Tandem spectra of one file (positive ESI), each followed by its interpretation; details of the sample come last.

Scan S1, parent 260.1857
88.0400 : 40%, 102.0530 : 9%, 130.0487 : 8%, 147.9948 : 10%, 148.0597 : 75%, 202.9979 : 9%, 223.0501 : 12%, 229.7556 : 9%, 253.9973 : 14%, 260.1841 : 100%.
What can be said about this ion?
Ion formula probably C13H26NO4+. Eluted at 2.7 min.

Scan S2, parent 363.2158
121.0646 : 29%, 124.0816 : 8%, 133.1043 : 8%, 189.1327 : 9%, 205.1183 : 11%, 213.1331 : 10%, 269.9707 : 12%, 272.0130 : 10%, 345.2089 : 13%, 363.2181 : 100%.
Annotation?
Small ions: 121.0646 C8H9O+. Eluted at 2.7 min.

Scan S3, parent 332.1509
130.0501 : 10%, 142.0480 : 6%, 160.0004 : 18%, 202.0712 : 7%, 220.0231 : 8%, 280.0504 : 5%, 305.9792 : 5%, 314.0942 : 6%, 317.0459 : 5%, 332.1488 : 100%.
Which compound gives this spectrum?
Small ions: 130.0501 C5H8NO3+. Eluted at 2.8 min.

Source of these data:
Organism: Mus musculus
MS platform: maXis
Project: CalTech murine model autism study
Tags: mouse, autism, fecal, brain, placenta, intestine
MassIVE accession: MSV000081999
